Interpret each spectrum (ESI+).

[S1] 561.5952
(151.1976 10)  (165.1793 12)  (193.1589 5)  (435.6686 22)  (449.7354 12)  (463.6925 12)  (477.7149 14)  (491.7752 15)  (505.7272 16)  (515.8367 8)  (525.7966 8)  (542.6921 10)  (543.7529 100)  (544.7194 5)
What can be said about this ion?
Composition C39H77O+; not identified further. This ion alone may not settle the call. tR 4097 s.

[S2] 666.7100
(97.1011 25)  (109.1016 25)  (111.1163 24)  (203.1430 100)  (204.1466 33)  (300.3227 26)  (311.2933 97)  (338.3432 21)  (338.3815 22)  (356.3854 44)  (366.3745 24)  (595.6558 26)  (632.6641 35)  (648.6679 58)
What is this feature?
Small ions: 111.1163 C8H15+, 109.1016 C8H13+, 97.1011 C7H13+. Formula: undetermined. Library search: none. tR 4103 s.

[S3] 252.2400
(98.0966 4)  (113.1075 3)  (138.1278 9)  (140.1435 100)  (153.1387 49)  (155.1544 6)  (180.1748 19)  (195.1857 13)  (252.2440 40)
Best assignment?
Ion C15H30N3+, likely [M+H]+ of C15H29N3; structure open. tR 4112 s.
Annotated peaks: 98.0966 C6H12N+; 138.1278 C9H16N+; 140.1435 C9H18N+; 153.1387 C9H17N2+; 155.1544 C9H19N2+; 180.1748 C12H22N+; 195.1857 C12H23N2+; 252.2440 precursor

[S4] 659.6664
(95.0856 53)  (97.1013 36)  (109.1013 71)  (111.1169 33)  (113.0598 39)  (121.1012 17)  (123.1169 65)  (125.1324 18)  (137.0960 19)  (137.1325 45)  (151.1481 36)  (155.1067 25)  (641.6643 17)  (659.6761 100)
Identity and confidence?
Tentative formulas, best first: C45H87O2+, score 0.68. Assuming C45H87O2+: main product ions: 641.6643 C45H85O+, 155.1067 C9H15O2+, 151.1481 C11H19+, 137.1325 C10H17+, 137.0960 C9H13O+, 125.1324 C9H17+, 123.1169 C9H15+, 121.1012 C9H13+, 113.0598 C6H9O2+, 111.1169 C8H15+, 109.1013 C8H13+, 97.1013 C7H13+, 95.0856 C7H11+. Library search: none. tR 4077 s.

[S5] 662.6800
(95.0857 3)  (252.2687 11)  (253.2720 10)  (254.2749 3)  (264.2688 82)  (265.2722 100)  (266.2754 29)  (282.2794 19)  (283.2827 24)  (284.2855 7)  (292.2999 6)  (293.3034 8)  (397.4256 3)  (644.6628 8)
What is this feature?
Best ion formula, uncertain: C44H88NO2+. tR 4052 s.

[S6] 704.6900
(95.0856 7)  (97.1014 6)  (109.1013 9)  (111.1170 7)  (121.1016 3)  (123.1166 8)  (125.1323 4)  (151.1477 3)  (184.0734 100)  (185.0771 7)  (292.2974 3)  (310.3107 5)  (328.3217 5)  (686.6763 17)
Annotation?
Small ions: 123.1166 C9H15+, 111.1170 C8H15+, 109.1013 C8H13+, 97.1014 C7H13+, 95.0856 C7H11+. Formula: undetermined. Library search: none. tR 4037 s.

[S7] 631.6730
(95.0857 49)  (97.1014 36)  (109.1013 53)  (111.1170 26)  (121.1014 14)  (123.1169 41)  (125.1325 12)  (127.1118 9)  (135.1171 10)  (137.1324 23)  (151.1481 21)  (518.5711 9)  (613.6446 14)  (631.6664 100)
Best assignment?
Small ions: 151.1481 C11H19+, 137.1324 C10H17+, 135.1171 C10H15+, 125.1325 C9H17+, 123.1169 C9H15+, 121.1014 C9H13+, 111.1170 C8H15+, 109.1013 C8H13+, 97.1014 C7H13+, 95.0857 C7H11+. Tentative formulas, best first: C44H87O+, score 0.33. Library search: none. tR 4081 s.

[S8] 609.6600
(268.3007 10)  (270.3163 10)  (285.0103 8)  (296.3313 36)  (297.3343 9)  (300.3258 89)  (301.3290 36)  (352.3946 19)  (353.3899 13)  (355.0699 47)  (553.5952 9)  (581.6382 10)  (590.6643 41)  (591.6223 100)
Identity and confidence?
Reads as inorganic or metal-containing ion. A better scan would help confirm this. tR 4066 s.

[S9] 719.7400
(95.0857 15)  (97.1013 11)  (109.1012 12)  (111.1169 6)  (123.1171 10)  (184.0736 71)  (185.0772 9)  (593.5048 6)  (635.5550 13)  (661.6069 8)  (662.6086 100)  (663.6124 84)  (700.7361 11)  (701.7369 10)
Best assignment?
Small ions: 123.1171 C9H15+, 111.1169 C8H15+, 109.1012 C8H13+, 97.1013 C7H13+, 95.0857 C7H11+. Formula: undetermined. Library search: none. tR 4112 s.

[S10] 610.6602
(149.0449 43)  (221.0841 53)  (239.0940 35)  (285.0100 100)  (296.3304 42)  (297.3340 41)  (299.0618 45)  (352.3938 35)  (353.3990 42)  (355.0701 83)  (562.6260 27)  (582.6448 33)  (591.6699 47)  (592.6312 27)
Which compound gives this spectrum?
Formula: undetermined. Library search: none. tR 4052 s.

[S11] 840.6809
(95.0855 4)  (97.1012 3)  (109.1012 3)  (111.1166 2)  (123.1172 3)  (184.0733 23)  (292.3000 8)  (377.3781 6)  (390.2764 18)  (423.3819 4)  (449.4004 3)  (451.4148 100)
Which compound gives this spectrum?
A weak lead: PE O-44:3, C49H94NO7P, [M+H]+. tR 4028 s.
Annotated peaks: 95.0855 C7H11+; 184.0733 C5H15NO4P+; 292.3000 C20H38N+; 377.3781 C26H49O+; 390.2764 C20H41NO4P+; 423.3819 C27H51O3+; 451.4148 C29H55O3+

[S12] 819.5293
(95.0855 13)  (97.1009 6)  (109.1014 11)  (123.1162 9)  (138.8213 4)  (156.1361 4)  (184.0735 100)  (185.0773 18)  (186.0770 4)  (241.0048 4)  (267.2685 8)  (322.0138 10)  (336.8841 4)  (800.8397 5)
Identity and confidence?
Small ions: 109.1014 C8H13+, 97.1009 C7H13+, 95.0855 C7H11+. Formula: undetermined. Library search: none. tR 4027 s.

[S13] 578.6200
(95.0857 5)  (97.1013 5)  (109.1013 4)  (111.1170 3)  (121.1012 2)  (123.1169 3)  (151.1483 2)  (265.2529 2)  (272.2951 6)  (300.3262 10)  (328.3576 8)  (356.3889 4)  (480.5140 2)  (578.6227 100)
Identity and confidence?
Small ions: 151.1483 C11H19+, 123.1169 C9H15+, 121.1012 C9H13+, 111.1170 C8H15+, 109.1013 C8H13+, 97.1013 C7H13+, 95.0857 C7H11+. Tentative formulas, best first: C39H80NO+, score 0.17. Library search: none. tR 4035 s.

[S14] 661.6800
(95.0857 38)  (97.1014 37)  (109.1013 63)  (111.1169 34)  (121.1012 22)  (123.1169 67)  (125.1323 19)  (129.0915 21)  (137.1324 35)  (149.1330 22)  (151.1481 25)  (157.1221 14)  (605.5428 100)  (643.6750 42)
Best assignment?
Small ions: 151.1481 C11H19+, 149.1330 C11H17+, 137.1324 C10H17+, 129.0915 C7H13O2+, 125.1323 C9H17+, 123.1169 C9H15+, 121.1012 C9H13+, 111.1169 C8H15+, 109.1013 C8H13+, 97.1014 C7H13+, 95.0857 C7H11+. Formula: undetermined. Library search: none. tR 4103 s.

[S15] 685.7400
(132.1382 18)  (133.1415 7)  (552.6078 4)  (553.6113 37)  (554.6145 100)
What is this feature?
Reads as inorganic or metal-containing ion. A better scan would help confirm this. tR 4051 s.

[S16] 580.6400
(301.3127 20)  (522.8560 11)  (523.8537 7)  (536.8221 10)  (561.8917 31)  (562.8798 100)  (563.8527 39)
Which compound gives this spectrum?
Composition C39H82NO+; not identified further. A better scan would help confirm this. tR 4084 s.

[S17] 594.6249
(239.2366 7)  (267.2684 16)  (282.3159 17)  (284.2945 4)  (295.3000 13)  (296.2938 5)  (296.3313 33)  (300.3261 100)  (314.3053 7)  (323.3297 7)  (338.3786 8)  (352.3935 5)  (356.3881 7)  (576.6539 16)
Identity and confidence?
Reads as inorganic or metal-containing ion. A better scan would help confirm this. tR 4090 s.

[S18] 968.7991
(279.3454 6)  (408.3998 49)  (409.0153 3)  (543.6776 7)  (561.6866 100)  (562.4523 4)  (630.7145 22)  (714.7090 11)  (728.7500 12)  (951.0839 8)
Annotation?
Best ion formula, uncertain: C57H111NO8P+. A better scan would help confirm this. tR 4049 s.

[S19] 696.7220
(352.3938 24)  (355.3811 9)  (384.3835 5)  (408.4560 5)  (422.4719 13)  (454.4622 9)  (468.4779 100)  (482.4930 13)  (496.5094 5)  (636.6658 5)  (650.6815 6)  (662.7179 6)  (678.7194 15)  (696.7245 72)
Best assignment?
Tentative formulas, best first: C45H94NO3+, score 0.45. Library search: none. tR 4030 s.

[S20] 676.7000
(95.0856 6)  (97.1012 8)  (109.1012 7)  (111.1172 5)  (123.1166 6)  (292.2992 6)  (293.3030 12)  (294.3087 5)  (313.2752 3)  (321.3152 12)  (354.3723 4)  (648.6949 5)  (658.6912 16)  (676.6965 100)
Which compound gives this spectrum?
Precursor loses H2O to 658.6912. Small ions: 123.1166 C9H15+, 111.1172 C8H15+, 109.1012 C8H13+, 97.1012 C7H13+, 95.0856 C7H11+. Formula: undetermined. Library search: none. tR 4079 s.

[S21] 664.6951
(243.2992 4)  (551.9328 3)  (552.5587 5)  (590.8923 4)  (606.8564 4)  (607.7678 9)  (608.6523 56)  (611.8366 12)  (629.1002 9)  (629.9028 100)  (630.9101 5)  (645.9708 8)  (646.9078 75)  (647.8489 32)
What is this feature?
Best ion formula, uncertain: C44H90NO2+. A better scan would help confirm this. tR 4093 s.

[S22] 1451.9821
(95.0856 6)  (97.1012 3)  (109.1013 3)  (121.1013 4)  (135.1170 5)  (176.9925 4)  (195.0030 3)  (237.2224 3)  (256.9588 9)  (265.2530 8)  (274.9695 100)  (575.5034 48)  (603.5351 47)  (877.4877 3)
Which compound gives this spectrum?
Ion C79H146NaO17P2+, likely [M+Na]+ of C79H146O17P2; structure open. Likely class: Glycerophospholipids. tR 4050 s.
Annotated peaks: 95.0856 C7H11+; 135.1170 C10H15+; 256.9588 C3H8NaO8P2+; 265.2530 C18H33O+; 274.9695 C3H10NaO9P2+

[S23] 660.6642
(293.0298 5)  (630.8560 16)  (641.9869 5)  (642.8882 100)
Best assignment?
Composition C44H86NO2+; not identified further. A better scan would help confirm this. Much of the strong signal is not assigned to this ion. tR 4040 s.

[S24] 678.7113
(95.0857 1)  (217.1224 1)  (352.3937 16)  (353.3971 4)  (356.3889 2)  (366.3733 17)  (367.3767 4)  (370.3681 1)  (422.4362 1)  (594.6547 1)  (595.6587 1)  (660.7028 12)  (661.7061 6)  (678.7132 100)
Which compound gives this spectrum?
Reads as inorganic or metal-containing ion. A better scan would help confirm this. tR 4084 s.

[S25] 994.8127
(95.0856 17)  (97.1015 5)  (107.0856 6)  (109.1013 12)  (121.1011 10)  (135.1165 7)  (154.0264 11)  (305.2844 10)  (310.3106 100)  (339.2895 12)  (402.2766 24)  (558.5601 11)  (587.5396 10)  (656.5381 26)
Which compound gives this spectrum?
Ion C59H113NO8P+, likely [M+H]+ of C59H112NO8P; structure open. tR 4055 s.
Candidates for C59H112NO8P [M+H]+, with the chance of each: CCCCCCC=CCCCCCCCCCC(=O)OC(COC=CCCCCCCC=CCCCCCCCC)COP(=O)(O)OCCNC(=O)CCCCCCCCCCCCCCCCC 30%; not listed 70%
Annotated peaks: 95.0856 C7H11+; 97.1015 C7H13+; 107.0856 C8H11+; 109.1013 C8H13+; 121.1011 C9H13+; 135.1165 C10H15+; 154.0264 C3H9NO4P+; 305.2844 C21H37O+; 310.3106 C20H40NO+; 339.2895 C21H39O3+; 402.2766 C21H41NO4P+; 558.5601 C38H72NO+; 587.5396 C39H71O3+; 656.5381 C38H75NO5P+

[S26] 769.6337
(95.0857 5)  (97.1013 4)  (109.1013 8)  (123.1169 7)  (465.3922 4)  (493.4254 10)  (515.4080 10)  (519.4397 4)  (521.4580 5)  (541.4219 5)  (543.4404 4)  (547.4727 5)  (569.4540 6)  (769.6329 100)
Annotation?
Small ions: 123.1169 C9H15+, 109.1013 C8H13+, 97.1013 C7H13+, 95.0857 C7H11+. Formula: undetermined. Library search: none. tR 4078 s.

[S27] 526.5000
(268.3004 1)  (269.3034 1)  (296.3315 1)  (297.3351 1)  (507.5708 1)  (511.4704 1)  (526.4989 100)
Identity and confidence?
Reads as inorganic or metal-containing ion. A better scan would help confirm this. tR 4089 s.

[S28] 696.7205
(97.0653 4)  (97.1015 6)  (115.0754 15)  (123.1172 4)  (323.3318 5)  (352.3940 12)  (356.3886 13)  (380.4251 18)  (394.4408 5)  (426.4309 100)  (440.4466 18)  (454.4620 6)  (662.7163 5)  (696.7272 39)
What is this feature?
Small ions: 97.1015 C7H13+. Tentative formulas, best first: C45H94NO3+, score 0.44. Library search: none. tR 4092 s.

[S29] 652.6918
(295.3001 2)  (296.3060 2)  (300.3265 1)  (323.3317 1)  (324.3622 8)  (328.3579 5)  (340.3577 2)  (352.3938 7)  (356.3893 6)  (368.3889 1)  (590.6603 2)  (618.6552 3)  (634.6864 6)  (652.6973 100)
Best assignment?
Reads as inorganic or metal-containing ion. A better scan would help confirm this. tR 4075 s.

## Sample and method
Sample origin: Homo sapiens
Acquired on: LTQ Orbitrap Velos
Preparation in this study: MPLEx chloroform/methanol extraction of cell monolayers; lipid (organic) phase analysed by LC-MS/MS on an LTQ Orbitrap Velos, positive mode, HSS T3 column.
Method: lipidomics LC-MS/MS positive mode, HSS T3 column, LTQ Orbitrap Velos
Material: primary human airway epithelial cells
Time: 24 h
Treatment: mock infection
Dataset: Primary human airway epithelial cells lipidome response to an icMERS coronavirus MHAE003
